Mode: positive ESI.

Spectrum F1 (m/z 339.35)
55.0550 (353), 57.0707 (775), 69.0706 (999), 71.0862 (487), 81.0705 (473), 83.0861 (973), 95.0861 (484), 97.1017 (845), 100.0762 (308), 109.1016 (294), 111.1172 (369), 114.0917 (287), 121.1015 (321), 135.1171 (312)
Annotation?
Small ions: 114.0917 C6H12NO+, 111.1172 C8H15+, 109.1016 C8H13+, 100.0762 C5H10NO+, 97.1017 C7H13+, 95.0861 C7H11+, 83.0861 C6H11+, 81.0705 C6H9+, 71.0862 C5H11+, 69.0706 C5H9+, 57.0707 C4H9+, 55.0550 C4H7+. Elutes at 503 s.

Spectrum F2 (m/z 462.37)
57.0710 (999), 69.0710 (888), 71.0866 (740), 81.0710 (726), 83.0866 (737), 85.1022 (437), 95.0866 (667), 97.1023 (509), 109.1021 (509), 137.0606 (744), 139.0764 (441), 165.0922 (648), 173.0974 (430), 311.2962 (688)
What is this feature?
Small ions: 139.0764 C8H11O2+, 137.0606 C8H9O2+, 109.1021 C8H13+. Elutes at 508 s.

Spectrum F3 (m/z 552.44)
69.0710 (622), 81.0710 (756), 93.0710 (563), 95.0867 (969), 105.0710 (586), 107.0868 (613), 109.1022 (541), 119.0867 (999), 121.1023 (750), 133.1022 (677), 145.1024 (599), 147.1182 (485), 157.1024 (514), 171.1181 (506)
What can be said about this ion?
Small ions: 109.1022 C8H13+. Elutes at 507 s.

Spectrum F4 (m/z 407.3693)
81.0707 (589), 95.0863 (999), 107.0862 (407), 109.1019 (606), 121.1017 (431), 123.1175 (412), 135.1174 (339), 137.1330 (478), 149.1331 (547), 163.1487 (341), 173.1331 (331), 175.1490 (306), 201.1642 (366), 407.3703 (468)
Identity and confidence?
Small ions: 173.1331 C13H17+, 163.1487 C12H19+, 149.1331 C11H17+, 137.1330 C10H17+, 109.1019 C8H13+, 107.0862 C8H11+, 95.0863 C7H11+, 81.0707 C6H9+. Elutes at 505 s.

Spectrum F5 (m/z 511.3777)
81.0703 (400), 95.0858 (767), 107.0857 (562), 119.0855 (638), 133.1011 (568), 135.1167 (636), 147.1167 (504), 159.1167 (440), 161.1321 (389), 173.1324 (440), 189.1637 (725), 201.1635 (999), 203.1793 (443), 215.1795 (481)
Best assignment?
Small ions: 173.1324 C13H17+, 161.1321 C12H17+, 119.0855 C9H11+, 107.0857 C8H11+, 95.0858 C7H11+, 81.0703 C6H9+. Elutes at 497 s.

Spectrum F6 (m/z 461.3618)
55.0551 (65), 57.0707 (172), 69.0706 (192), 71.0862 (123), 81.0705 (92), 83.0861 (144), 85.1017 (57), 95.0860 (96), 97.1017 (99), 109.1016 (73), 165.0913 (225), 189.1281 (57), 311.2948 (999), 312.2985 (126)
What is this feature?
Small ions: 109.1016 C8H13+, 97.1017 C7H13+, 95.0860 C7H11+, 85.1017 C6H13+, 83.0861 C6H11+, 81.0705 C6H9+, 71.0862 C5H11+, 69.0706 C5H9+, 57.0707 C4H9+, 55.0551 C4H7+. Elutes at 501 s.

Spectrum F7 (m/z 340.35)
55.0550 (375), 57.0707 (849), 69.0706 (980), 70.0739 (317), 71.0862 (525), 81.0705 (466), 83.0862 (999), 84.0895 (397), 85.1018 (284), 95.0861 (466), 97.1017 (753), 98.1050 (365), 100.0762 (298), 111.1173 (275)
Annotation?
Small ions: 111.1173 C8H15+, 100.0762 C5H10NO+, 97.1017 C7H13+, 95.0861 C7H11+, 85.1018 C6H13+, 83.0862 C6H11+, 81.0705 C6H9+, 71.0862 C5H11+, 69.0706 C5H9+, 57.0707 C4H9+, 55.0550 C4H7+. Elutes at 504 s.

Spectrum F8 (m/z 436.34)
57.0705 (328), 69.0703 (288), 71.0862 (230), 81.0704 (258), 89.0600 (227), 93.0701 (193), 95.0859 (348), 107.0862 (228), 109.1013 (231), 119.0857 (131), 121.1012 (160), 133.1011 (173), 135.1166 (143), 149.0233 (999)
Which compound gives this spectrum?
Small ions: 119.0857 C9H11+, 109.1013 C8H13+, 107.0862 C8H11+, 95.0859 C7H11+, 93.0701 C7H9+, 89.0600 C4H9O2+, 81.0704 C6H9+, 71.0862 C5H11+, 69.0703 C5H9+, 57.0705 C4H9+. Often a marker: 89.0600 (polyethylene glycol unit); isomers are possible. Elutes at 497 s.

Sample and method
Organism: Euphorbiaceae
Acquired on: Q-Exactive Plus
Preparation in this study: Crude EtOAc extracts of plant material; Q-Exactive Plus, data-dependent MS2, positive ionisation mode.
Extract: ethyl acetate
Method: Q-Exactive Plus, ddMS2, positive mode
Setting: New Caledonia
Material: plant crude extract
Project: New Caledonian Euphorbiaceae part1
Keywords: euphorbiaceae, new-caledonia
